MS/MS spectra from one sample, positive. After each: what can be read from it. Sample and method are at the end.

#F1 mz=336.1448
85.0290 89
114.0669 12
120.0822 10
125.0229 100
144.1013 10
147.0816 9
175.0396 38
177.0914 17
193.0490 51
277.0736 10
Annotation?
Likely formula C17H21NO6 ([M+H]+, ion C17H22NO6+). Estimated probability 0.77. Retention time: 197 s.
Structure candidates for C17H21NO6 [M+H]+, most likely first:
C[N+](C)(C)CC(CC(=O)[O-])OC(=O)c1ccc(Cc2ccco2)o1 (in silico) 17%
C[N+](C)(C)CC(CC(=O)[O-])OC(=O)C=CC=CC(=O)c1ccco1 (in silico) 3%
something else 80%
Peak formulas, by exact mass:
m/z 85.0290 C4H5O2+
m/z 125.0229 C6H5O3+
m/z 144.1013 C7H14NO2+
m/z 175.0396 C10H7O3+
m/z 177.0914 C11H13O2+
m/z 193.0490 C10H9O4+

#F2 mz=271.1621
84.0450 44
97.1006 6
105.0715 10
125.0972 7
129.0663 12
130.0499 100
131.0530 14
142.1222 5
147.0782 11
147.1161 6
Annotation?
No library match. Formula: undetermined. Retention time: 203 s.

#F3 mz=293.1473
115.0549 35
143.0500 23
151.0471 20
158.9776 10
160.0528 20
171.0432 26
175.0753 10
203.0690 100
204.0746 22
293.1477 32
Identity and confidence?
Likely formula C13H22N2O4 ([M+Na]+, ion C13H22N2NaO4+). Class: Carboxylic acids and derivatives. This scan alone may not settle the call. Estimated probability 0.90. Retention time: 207 s.
Peak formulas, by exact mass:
m/z 115.0549 C9H7+
m/z 143.0500 C10H7O+
m/z 151.0471 C5H8N2NaO2+
m/z 160.0528 C10H8O2+•
m/z 175.0753 C11H11O2+
m/z 203.0690 C10H12NaO3+
m/z 293.1477 C13H22N2NaO4+ (precursor)

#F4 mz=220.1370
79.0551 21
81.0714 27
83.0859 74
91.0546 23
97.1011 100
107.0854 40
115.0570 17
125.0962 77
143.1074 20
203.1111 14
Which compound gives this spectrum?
Best ion formula, uncertain: C10H22NO2S+. This spectrum alone may not be enough to confirm it. Estimated probability 0.80. Retention time: 210 s.
Peak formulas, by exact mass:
m/z 79.0551 C6H7+
m/z 83.0859 C6H11+
m/z 91.0546 C7H7+
m/z 97.1011 C7H13+
m/z 107.0854 C8H11+
m/z 115.0570 C6H11S+
m/z 125.0962 C8H13O+
m/z 143.1074 C8H15O2+
m/z 203.1111 C10H19O2S+

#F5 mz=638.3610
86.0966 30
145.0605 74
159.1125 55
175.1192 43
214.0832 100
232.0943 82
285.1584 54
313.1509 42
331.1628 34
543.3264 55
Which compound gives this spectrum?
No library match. Formula: undetermined. By mass alone: 159.1125 C7H15N2O2+, 145.0605 C5H9N2O3+, 86.0966 C5H12N+. Retention time: 210 s.

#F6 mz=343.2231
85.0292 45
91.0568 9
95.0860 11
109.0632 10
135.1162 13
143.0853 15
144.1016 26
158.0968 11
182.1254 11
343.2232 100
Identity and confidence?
Best ion formula, uncertain: C17H31N2O5+. Retention time: 211 s.

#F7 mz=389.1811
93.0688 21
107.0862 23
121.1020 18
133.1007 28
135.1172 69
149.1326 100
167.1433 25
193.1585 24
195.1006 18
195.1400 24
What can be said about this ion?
Best ion formula, uncertain: C18H29O9+. Estimated probability 0.90. Retention time: 214 s.
Peak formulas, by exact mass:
m/z 107.0862 C8H11+
m/z 121.1020 C9H13+
m/z 133.1007 C10H13+
m/z 135.1172 C10H15+
m/z 149.1326 C11H17+
m/z 167.1433 C11H19O+
m/z 193.1585 C13H21O+

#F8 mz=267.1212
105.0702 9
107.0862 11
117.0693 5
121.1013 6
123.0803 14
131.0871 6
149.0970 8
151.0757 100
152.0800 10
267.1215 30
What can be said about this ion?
Likely formula C12H20O5 ([M+Na]+, ion C12H20NaO5+). This ion alone may not settle the call. Estimated probability 0.82. Retention time: 218 s.
Peak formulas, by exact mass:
m/z 105.0702 C8H9+
m/z 107.0862 C8H11+
m/z 117.0693 C9H9+
m/z 121.1013 C9H13+
m/z 123.0803 C8H11O+
m/z 149.0970 C10H13O+
m/z 151.0757 C9H11O2+
m/z 267.1215 C12H20NaO5+ (precursor)

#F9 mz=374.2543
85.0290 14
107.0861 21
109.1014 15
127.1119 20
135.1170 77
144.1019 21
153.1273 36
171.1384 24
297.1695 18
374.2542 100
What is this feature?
Likely formula C19H35NO6 ([M+H]+, ion C19H36NO6+). Estimated probability 0.81. Retention time: 223 s.
Structure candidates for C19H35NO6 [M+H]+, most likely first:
CCCCCC(O)C1CCC(CC(=O)OC(CC(=O)[O-])C[N+](C)(C)C)O1 (in silico) 12%
something else 88%
Peak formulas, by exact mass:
m/z 85.0290 C4H5O2+
m/z 107.0861 C8H11+
m/z 109.1014 C8H13+
m/z 127.1119 C8H15O+
m/z 135.1170 C10H15+
m/z 144.1019 C7H14NO2+
m/z 153.1273 C10H17O+
m/z 171.1384 C10H19O2+
m/z 297.1695 C16H25O5+
m/z 374.2542 C19H36NO6+ (precursor)

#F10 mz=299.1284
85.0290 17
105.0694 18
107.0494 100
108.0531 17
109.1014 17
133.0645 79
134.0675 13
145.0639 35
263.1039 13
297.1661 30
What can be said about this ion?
[M+H]+ of C18H18O4, probably Enterolactone, O=C1OCC(Cc2cccc(O)c2)C1Cc1cccc(O)c1. Class: Furanoid lignans. This scan alone may not settle the call. Estimated probability 0.85. Retention time: 223 s.
Structure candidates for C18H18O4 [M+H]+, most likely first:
Enterolactone, O=C1OCC(Cc2cccc(O)c2)C1Cc1cccc(O)c1 85%
something else 15%
Peak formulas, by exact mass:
m/z 85.0290 C4H5O2+
m/z 105.0694 C8H9+
m/z 107.0494 C7H7O+ (piece *Cc1cccc(O)c1)
m/z 109.1014 C8H13+
m/z 133.0645 C9H9O+

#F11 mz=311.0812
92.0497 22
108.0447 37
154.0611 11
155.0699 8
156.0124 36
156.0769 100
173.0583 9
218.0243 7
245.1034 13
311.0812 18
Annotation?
[M+H]+ of C12H14N4O4S, probably Sulfadimethoxine, COc1cc(NS(=O)(=O)c2ccc(N)cc2)nc(OC)n1. Estimated probability 0.79. Retention time: 228 s.
Structure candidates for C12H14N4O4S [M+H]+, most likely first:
Sulfadimethoxine, COc1cc(NS(=O)(=O)c2ccc(N)cc2)nc(OC)n1 79%
sulphamoprine, COc1cc(OC)nc(NS(=O)(=O)c2ccc(N)cc2)n1 9%
Sulfadoxine, COc1ncnc(NS(=O)(=O)c2ccc(N)cc2)c1OC 5%
something else 7%
Peak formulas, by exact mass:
m/z 92.0497 C6H6N+ (piece *c1ccc(N)cc1)
m/z 108.0447 C6H6NO+
m/z 154.0611 C6H8N3O2+ (piece *Nc1cc(OC)nc(OC)n1)
m/z 155.0699 C8H11O3+
m/z 156.0124 C6H6NO2S+ (piece *S(=O)(=O)c1ccc(N)cc1)
m/z 156.0769 C6H10N3O2+ (piece *Nc1cc(OC)nc(OC)n1)
m/z 245.1034 C12H13N4O2+
m/z 311.0812 C12H15N4O4S+ (precursor)

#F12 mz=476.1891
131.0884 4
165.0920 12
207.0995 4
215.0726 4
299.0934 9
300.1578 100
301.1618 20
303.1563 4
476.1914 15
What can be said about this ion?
Likely formula C22H31NO9 ([M+Na]+, ion C22H31NNaO9+). This ion alone may not settle the call. Estimated probability 0.83. Retention time: 228 s.
Peak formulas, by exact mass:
m/z 165.0920 C10H13O2+
m/z 207.0995 C10H16NaO3+
m/z 300.1578 C16H23NNaO3+
m/z 303.1563 C16H24NaO4+
m/z 476.1914 C22H31NNaO9+ (precursor)

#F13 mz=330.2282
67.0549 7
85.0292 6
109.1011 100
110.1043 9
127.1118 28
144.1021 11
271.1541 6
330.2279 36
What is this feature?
Likely formula C17H31NO5 ([M+H]+, ion C17H32NO5+). Estimated probability 0.89. Retention time: 229 s.
Peak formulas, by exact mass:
m/z 67.0549 C5H7+
m/z 85.0292 C4H5O2+
m/z 109.1011 C8H13+
m/z 127.1118 C8H15O+
m/z 144.1021 C7H14NO2+
m/z 271.1541 C14H23O5+
m/z 330.2279 C17H32NO5+ (precursor)

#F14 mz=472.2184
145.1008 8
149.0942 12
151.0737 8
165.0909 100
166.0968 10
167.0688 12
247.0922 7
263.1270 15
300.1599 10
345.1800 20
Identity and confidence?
Best ion formula, uncertain: C22H34NO10+. Estimated probability 0.55. Retention time: 233 s.
Structure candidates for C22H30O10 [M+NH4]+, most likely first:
alpha-CEHC glucuronide, Cc1c(C)c2c(c(C)c1OC1OC(C(=O)O)C(O)C(O)C1O)CCC(C)(CCC(=O)O)O2 15%
something else 85%
Peak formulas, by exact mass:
m/z 145.1008 C11H13+
m/z 165.0909 C10H13O2+

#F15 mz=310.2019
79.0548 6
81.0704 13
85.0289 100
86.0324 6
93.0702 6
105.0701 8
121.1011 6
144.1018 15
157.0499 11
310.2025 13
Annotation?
A weak lead: CAR 10:3, C17H27NO4, [M+H]+. Estimated probability 0.62. Retention time: 234 s.
Peak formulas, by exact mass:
m/z 79.0548 C6H7+
m/z 81.0704 C6H9+
m/z 85.0289 C4H5O2+
m/z 93.0702 C7H9+
m/z 105.0701 C8H9+
m/z 121.1011 C9H13+
m/z 144.1018 C7H14NO2+
m/z 157.0499 C7H9O4+
m/z 310.2025 C17H28NO4+ (precursor)

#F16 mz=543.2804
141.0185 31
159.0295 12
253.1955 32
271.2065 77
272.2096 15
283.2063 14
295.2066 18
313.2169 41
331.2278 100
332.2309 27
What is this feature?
Tentatively Cortolone-3-glucuronide, CC12CC(OC3OC(C(=O)O)C(O)C(O)C3O)CCC1CCC1C2C(=O)CC2(C)C1CCC2(O)C(O)CO or a related isomer (C27H42O11, [M+H]+). Class: Steroids and steroid derivatives. Estimated probability 0.51. Retention time: 236 s.
Structure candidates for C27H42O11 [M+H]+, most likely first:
CC12CCC(OC3OC(C(=O)O)C(O)C(O)C3O)CC1CCC1C2C(=O)CC2(C)C1CCC2(O)C(O)CO 23%
Cortolone-3-glucuronide, CC12CC(OC3OC(C(=O)O)C(O)C(O)C3O)CCC1CCC1C2C(=O)CC2(C)C1CCC2(O)C(O)CO 13%
CC12CCC(O)CC1CCC1C2C(O)CC2(C)C1CCC2(O)C(=O)COC1OC(C(=O)O)C(O)C(O)C1O 5%
something else 59%
Peak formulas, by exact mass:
m/z 141.0185 C6H5O4+
m/z 159.0295 C6H7O5+
m/z 253.1955 C19H25+
m/z 271.2065 C19H27O+
m/z 283.2063 C20H27O+
m/z 295.2066 C21H27O+
m/z 313.2169 C21H29O2+
m/z 331.2278 C21H31O3+

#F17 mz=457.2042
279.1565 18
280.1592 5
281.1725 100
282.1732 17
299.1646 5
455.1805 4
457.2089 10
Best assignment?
Likely formula C20H34O10 ([M+Na]+, ion C20H34NaO10+). This ion alone may not settle the call. Estimated probability 0.83. Retention time: 240 s.
Peak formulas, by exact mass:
m/z 279.1565 C14H24NaO4+
m/z 281.1725 C14H26NaO4+
m/z 299.1646 C19H23O3+
m/z 457.2089 C20H34NaO10+ (precursor)

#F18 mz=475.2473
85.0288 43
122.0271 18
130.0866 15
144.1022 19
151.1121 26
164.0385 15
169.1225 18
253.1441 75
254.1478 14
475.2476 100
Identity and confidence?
Likely formula C22H38N2O7S ([M+H]+, ion C22H39N2O7S+). Estimated probability 0.81. Retention time: 240 s.
Structure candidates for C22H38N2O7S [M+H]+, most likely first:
CCCCCC=CC(CC(=O)OC(CC(=O)[O-])C[N+](C)(C)C)SCC(NC(C)=O)C(=O)O (in silico) 17%
something else 83%
Peak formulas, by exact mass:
m/z 85.0288 C4H5O2+
m/z 122.0271 C3H8NO2S+
m/z 130.0866 C6H12NO2+
m/z 144.1022 C7H14NO2+
m/z 151.1121 C10H15O+
m/z 164.0385 C5H10NO3S+
m/z 169.1225 C10H17O2+
m/z 253.1441 C14H21O4+
m/z 475.2476 C22H39N2O7S+ (precursor)

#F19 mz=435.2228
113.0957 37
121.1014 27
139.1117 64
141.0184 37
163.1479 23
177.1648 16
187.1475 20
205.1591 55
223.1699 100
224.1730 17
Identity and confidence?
Likely formula C20H34O10 ([M+H]+, ion C20H35O10+). Class: Fatty Acyls. Estimated probability 0.90. Retention time: 241 s.
Peak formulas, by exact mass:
m/z 113.0957 C7H13O+
m/z 121.1014 C9H13+
m/z 139.1117 C9H15O+
m/z 141.0184 C6H5O4+
m/z 163.1479 C12H19+
m/z 177.1648 C13H21+
m/z 187.1475 C14H19+
m/z 205.1591 C14H21O+
m/z 223.1699 C14H23O2+

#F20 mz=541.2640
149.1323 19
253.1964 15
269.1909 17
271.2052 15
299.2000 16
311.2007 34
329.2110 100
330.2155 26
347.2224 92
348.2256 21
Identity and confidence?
Tentatively CC12CCC(OC3OC(C(=O)O)C(O)C(O)C3O)CC1CCC1C2C(=O)CC2(C)C1CCC2(O)C(=O)CO or a related isomer (C27H40O11, [M+H]+). Class: Steroids and steroid derivatives. Estimated probability 0.52. Retention time: 244 s.
Structure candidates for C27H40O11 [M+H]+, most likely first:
CC12CCC(OC3OC(C(=O)O)C(O)C(O)C3O)CC1CCC1C2C(=O)CC2(C)C1CCC2(O)C(=O)CO 33%
CC12CCC(O)CC1CCC1C2C(=O)CC2(C)C1CCC2(O)C(=O)COC1OC(C(=O)O)C(O)C(O)C1O 23%
something else 44%
Peak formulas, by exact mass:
m/z 149.1323 C11H17+
m/z 269.1909 C19H25O+
m/z 271.2052 C19H27O+
m/z 299.2000 C20H27O2+
m/z 311.2007 C21H27O2+
m/z 329.2110 C21H29O3+
m/z 347.2224 C21H31O4+

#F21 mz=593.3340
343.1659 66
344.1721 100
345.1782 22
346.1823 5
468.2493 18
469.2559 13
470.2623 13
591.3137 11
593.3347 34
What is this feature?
Likely formula C33H44N4O6 ([M+H]+, ion C33H45N4O6+). Retention time: 247 s.

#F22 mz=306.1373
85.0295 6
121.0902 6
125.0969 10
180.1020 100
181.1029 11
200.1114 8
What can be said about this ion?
Likely formula C13H23NO5S ([M+H]+, ion C13H24NO5S+). This scan alone may not settle the call. Estimated probability 0.83. Retention time: 249 s.
Peak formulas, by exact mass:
m/z 125.0969 C8H13O+
m/z 180.1020 C10H14NO2+
m/z 200.1114 C10H18NOS+

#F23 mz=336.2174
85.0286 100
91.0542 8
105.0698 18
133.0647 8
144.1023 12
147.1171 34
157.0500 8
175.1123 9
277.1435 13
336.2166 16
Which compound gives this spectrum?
A weak lead: CAR 12:4, C19H29NO4, [M+H]+. Estimated probability 0.63. Retention time: 253 s.
Peak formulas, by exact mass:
m/z 85.0286 C4H5O2+
m/z 91.0542 C7H7+
m/z 105.0698 C8H9+
m/z 133.0647 C9H9O+
m/z 144.1023 C7H14NO2+
m/z 147.1171 C11H15+
m/z 157.0500 C7H9O4+
m/z 175.1123 C12H15O+
m/z 277.1435 C16H21O4+
m/z 336.2166 C19H30NO4+ (precursor)

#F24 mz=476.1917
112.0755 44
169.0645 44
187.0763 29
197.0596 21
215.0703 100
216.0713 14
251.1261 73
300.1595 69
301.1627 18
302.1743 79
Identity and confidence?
Best ion formula, uncertain: C24H30NO9+. Estimated probability 0.59. Retention time: 254 s.
Peak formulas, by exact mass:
m/z 112.0755 C6H10NO+
m/z 169.0645 C12H9O+
m/z 187.0763 C12H11O2+
m/z 197.0596 C13H9O2+
m/z 215.0703 C13H11O3+
m/z 300.1595 C18H22NO3+

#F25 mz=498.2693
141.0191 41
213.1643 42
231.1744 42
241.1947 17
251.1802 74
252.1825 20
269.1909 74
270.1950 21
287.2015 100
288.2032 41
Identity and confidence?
Likely formula C25H36O9 ([M+NH4]+, ion C25H40NO9+). Class: Steroids and steroid derivatives. Estimated probability 0.89. Retention time: 254 s.
Structure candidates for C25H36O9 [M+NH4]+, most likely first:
11-Oxo-androsterone glucuronide, CC12CC(=O)C3C(CCC4CC(OC5OC(C(=O)O)C(O)C(O)C5O)CCC43C)C1CCC2=O 10%
something else 90%
Peak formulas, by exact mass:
m/z 141.0191 C6H5O4+
m/z 213.1643 C16H21+
m/z 231.1744 C16H23O+
m/z 241.1947 C18H25+
m/z 251.1802 C19H23+
m/z 269.1909 C19H25O+
m/z 287.2015 C19H27O2+

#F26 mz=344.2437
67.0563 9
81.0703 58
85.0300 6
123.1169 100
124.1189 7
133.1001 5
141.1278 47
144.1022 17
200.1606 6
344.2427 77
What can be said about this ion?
Likely formula C18H33NO5 ([M+H]+, ion C18H34NO5+). Estimated probability 0.84. Retention time: 255 s.
Peak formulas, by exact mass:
m/z 81.0703 C6H9+
m/z 123.1169 C9H15+
m/z 141.1278 C9H17O+
m/z 144.1022 C7H14NO2+
m/z 344.2427 C18H34NO5+ (precursor)

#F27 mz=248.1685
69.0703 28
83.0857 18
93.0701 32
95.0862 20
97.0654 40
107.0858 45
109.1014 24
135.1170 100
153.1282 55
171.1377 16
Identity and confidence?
Best ion formula, uncertain: C12H26NO2S+. This ion alone may not settle the call. Estimated probability 0.90. Retention time: 260 s.
Peak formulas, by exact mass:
m/z 69.0703 C5H9+
m/z 83.0857 C6H11+
m/z 93.0701 C7H9+
m/z 95.0862 C7H11+
m/z 97.0654 C6H9O+
m/z 107.0858 C8H11+
m/z 109.1014 C8H13+
m/z 135.1170 C10H15+
m/z 153.1282 C10H17O+
m/z 171.1377 C10H19O2+

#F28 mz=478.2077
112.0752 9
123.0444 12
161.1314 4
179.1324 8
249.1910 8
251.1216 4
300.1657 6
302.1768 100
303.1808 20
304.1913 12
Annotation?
Best ion formula, uncertain: C24H32NO9+. Retention time: 261 s.

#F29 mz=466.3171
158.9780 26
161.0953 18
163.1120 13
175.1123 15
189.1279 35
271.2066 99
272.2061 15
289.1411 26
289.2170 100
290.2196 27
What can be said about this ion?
Likely formula C26H40O6 ([M+NH4]+, ion C26H44NO6+). Estimated probability 0.72. Retention time: 262 s.
Peak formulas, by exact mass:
m/z 163.1120 C11H15O+
m/z 175.1123 C12H15O+
m/z 189.1279 C13H17O+
m/z 271.2066 C19H27O+
m/z 289.2170 C19H29O2+

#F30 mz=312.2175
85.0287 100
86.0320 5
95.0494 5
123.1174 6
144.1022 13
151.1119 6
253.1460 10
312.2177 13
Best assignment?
A weak lead: CAR 10:2, C17H29NO4, [M+H]+. Estimated probability 0.51. Retention time: 263 s.
Peak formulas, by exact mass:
m/z 85.0287 C4H5O2+
m/z 95.0494 C6H7O+
m/z 123.1174 C9H15+
m/z 144.1022 C7H14NO2+
m/z 151.1119 C10H15O+
m/z 312.2177 C17H30NO4+ (precursor)

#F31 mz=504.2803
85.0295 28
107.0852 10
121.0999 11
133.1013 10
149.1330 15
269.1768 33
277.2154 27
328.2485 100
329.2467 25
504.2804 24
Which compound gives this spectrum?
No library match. Formula: undetermined. Mass differences fit C6H8O6 to 328.2485. By mass alone: 149.1330 C11H17+, 133.1013 C10H13+, 107.0852 C8H11+. Retention time: 266 s.

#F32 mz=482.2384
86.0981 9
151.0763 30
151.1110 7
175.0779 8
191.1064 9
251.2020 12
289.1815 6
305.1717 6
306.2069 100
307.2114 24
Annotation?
Best ion formula, uncertain: C24H36NO9+. This ion alone may not settle the call. Estimated probability 0.50. Retention time: 269 s.
Peak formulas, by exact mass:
m/z 151.0763 C9H11O2+
m/z 151.1110 C10H15O+
m/z 191.1064 C12H15O2+
m/z 306.2069 C18H28NO3+

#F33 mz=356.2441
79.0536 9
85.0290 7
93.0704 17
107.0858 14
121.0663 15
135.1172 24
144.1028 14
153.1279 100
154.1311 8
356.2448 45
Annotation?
Likely formula C19H33NO5 ([M+H]+, ion C19H34NO5+). Class: Fatty Acyls. Estimated probability 0.83. Retention time: 270 s.
Peak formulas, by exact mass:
m/z 79.0536 C6H7+
m/z 85.0290 C4H5O2+
m/z 93.0704 C7H9+
m/z 107.0858 C8H11+
m/z 135.1172 C10H15+
m/z 144.1028 C7H14NO2+
m/z 153.1279 C10H17O+
m/z 356.2448 C19H34NO5+ (precursor)

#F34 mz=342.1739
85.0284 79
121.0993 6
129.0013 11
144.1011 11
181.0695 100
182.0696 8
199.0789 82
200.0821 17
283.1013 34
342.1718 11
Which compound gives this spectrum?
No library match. Formula: undetermined. Mass differences fit C3H9N to 283.1013. By mass alone: 85.0284 C4H5O2+. Retention time: 273 s.

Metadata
Source: Homo sapiens
Instrument: maXis
Study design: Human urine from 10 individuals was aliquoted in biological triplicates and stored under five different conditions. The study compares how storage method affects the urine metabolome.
Material: urine
Treatment: flash freeze
Data set: Urine Storage Study 5.16.22
Accession: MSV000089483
